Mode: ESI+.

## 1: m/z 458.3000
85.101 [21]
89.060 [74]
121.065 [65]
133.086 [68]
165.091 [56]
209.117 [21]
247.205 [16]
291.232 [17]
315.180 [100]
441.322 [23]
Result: Low-mass fragments fit 133.086 C6H13O3+, 121.065 C8H9O+, 89.060 C4H9O2+, 85.101 C6H13+. Possible markers: 133.086 (polyethylene glycol unit), 89.060 (polyethylene glycol unit). Retention time: 671 s.

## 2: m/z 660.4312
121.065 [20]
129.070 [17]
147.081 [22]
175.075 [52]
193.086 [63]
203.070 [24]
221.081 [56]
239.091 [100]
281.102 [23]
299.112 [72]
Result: Low-mass fragments fit 129.070 C10H9+, 121.065 C8H9O+. Retention time: 676 s.

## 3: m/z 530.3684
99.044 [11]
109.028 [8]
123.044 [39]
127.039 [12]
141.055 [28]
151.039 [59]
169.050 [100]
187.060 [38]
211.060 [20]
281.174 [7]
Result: Ion formula probably C28H52NO8+. Confidence 0.81. Retention time: 685 s.
Assigned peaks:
  211.060 C10H11O5+
  187.060 C8H11O5+
  169.050 C8H9O4+
  151.039 C8H7O3+
  141.055 C7H9O3+
  127.039 C6H7O3+
  123.044 C7H7O2+
  109.028 C6H5O2+
  99.044 C5H7O2+

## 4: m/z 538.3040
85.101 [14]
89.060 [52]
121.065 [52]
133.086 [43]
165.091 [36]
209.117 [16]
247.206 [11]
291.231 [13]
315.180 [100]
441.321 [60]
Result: [M+NH4]+ of C25H44O9S; a weak lead is CCCCCCCCCc1ccc(OCCOCCOCCOCCOCCOS(=O)(=O)O)cc1 or something close to it. Class: Benzene and substituted derivatives. Confidence 0.51. Retention time: 687 s.
Assigned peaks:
  441.321 C25H45O6+
  315.180 C16H27O6+
  291.231 C19H31O2+
  247.206 C17H27O+
  209.117 C12H17O3+
  165.091 C10H13O2+
  133.086 C6H13O3+
  121.065 C8H9O+
  89.060 C4H9O2+
  85.101 C6H13+
Possible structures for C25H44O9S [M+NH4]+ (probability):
  29% CCCCCCCCCc1ccc(OCCOCCOCCOCCOCCOS(=O)(=O)O)cc1
  9% CCCCCCC(C)(C)c1ccc(OCCOCCOCCOCCOCCOS(=O)(=O)O)cc1 (in silico)
  62% something else

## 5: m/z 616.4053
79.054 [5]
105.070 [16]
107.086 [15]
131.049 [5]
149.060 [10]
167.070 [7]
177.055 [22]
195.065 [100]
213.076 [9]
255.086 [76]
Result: Low-mass fragments fit 107.086 C8H11+, 105.070 C8H9+. Retention time: 688 s.

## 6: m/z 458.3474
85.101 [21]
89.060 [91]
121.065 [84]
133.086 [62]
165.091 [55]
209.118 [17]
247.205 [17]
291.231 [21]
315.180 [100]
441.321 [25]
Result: [M+NH4]+ of C25H44O6; a weak lead is CCCCCCCCCc1ccc(OCCOCCOCCOCCOCCO)cc1 or something close to it. Class: Benzene and substituted derivatives. Confidence 0.51. Retention time: 688 s.
Assigned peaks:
  441.321 C25H45O6+
  315.180 C16H27O6+
  247.205 C17H27O+
  209.118 C12H17O3+
  165.091 C10H13O2+
  121.065 C8H9O+
  85.101 C6H13+
Possible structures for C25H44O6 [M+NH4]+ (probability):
  28% CCCCCCC(C)(C)c1ccc(OCCOCCOCCOCCOCCO)cc1
  14% CCCCCCCCCc1ccc(OCCOCCOCCOCCOCCO)cc1
  58% something else

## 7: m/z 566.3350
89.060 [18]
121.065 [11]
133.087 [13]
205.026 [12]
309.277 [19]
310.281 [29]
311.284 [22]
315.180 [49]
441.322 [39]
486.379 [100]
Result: Neutral losses: SO3 to 486.379. Low-mass fragments fit 133.087 C6H13O3+, 121.065 C8H9O+, 89.060 C4H9O2+. Possible markers: 89.060 (polyethylene glycol unit). Retention time: 689 s.

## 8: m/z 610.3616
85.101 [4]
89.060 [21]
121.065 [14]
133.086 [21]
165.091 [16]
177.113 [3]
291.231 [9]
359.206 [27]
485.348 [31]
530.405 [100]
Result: Neutral losses: SO3 to 530.405. Tentative formulas, best first: C29H56NO10S+ 0.65. Under C29H56NO10S+: fragment formulas: 530.405 C29H56NO7+, 485.348 C27H49O7+, 359.206 C18H31O7+, 291.231 C19H31O2+, 165.091 C10H13O2+, 133.086 C6H13O3+, 121.065 C8H9O+, 89.060 C4H9O2+. Retention time: 694 s.

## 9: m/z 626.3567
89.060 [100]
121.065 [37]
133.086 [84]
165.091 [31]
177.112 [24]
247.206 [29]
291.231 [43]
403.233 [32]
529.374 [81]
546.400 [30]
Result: Ion formula probably C29H56NO11S+. Confidence 0.88. Retention time: 695 s.
Assigned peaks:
  546.400 C29H56NO8+
  529.374 C29H53O8+
  403.233 C20H35O8+
  291.231 C19H31O2+
  247.206 C17H27O+
  177.112 C8H17O4+
  165.091 C10H13O2+
  133.086 C6H13O3+
  121.065 C8H9O+
  89.060 C4H9O2+

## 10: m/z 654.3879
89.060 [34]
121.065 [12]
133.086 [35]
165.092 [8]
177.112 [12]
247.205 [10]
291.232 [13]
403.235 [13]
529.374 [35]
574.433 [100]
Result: Neutral losses: SO3 to 574.433. Low-mass fragments fit 165.092 C10H13O2+, 133.086 C6H13O3+, 121.065 C8H9O+, 89.060 C4H9O2+. Possible markers: 133.086 (polyethylene glycol unit), 89.060 (polyethylene glycol unit). Tentative formulas, best first: C31H62NO9P2+ 0.12. Retention time: 699 s.

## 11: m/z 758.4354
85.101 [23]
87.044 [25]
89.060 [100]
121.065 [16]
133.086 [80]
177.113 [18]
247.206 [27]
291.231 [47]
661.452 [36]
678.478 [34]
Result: Neutral losses: SO3 to 678.478. Low-mass fragments fit 133.086 C6H13O3+, 121.065 C8H9O+, 89.060 C4H9O2+, 87.044 C4H7O2+, 85.101 C6H13+. Possible markers: 133.086 (polyethylene glycol unit), 89.060 (polyethylene glycol unit). Tentative formulas, best first: C35H70NO12P2+ 0.10. Retention time: 706 s.

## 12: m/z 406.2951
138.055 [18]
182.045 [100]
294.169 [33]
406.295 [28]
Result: Ion C24H40NO4+, likely [M+H]+ of C24H39NO4; structure open. Class: Benzene and substituted derivatives. Confidence 0.79. Retention time: 719 s.
Assigned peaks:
  406.295 C24H40NO4+ (precursor)
  294.169 C16H24NO4+
  182.045 C8H8NO4+
  138.055 C7H8NO2+
Possible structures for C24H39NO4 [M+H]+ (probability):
  30% bis(2-ethylhexyl) 5-aminobenzene-1,3-dicarboxylate, CCCCC(CC)COC(=O)c1cc(N)cc(C(=O)OCC(CC)CCCC)c1
  70% something else

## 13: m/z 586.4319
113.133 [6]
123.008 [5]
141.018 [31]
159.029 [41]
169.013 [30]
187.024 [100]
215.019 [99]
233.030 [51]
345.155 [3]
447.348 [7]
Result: Low-mass fragments fit 159.029 C6H7O5+, 141.018 C6H5O4+, 113.133 C8H17+. Retention time: 729 s.

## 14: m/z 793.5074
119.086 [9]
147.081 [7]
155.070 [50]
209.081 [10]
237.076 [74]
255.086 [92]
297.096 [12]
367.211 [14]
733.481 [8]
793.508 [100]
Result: Low-mass fragments fit 155.070 C8H11O3+, 119.086 C9H11+. Retention time: 764 s.

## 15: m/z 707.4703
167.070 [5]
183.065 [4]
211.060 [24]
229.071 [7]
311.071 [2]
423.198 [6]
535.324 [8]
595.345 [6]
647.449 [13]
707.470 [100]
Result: Neutral losses: C2H4O2 to 647.449. Tentative formulas, best first: C38H68NaO10+ 0.12. Retention time: 769 s.

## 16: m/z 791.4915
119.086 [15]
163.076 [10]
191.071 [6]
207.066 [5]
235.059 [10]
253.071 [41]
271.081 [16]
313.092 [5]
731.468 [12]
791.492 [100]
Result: Ion formula probably C42H72NaO12+. Confidence 0.53. Retention time: 773 s.
Assigned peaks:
  791.492 C42H72NaO12+ (precursor)
  731.468 C40H68NaO10+
  313.092 C14H17O8+
  271.081 C12H15O7+
  253.071 C12H13O6+
  235.059 C12H11O5+
  207.066 C11H11O4+
  191.071 C11H11O3+
  163.076 C10H11O2+
  119.086 C9H11+

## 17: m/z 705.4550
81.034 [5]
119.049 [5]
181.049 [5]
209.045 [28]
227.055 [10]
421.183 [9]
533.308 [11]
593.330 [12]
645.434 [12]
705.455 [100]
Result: Neutral losses: C2H4O2 to 645.434. Low-mass fragments fit 81.034 C5H5O+. Tentative formulas, best first: C38H66NaO10+ 0.36. Retention time: 777 s.

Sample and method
Source given for the study: environmental samples
Mass spectrometer: Q Exactive
Preparation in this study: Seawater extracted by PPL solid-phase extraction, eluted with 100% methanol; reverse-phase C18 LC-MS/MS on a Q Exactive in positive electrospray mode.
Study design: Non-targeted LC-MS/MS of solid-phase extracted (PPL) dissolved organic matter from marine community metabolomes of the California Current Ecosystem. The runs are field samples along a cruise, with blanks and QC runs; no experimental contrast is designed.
Latitude and longitude as deposited: 34.85 N, 121.56 W
Extract: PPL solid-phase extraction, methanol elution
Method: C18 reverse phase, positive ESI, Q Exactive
Material: seawater dissolved organic matter
Dataset: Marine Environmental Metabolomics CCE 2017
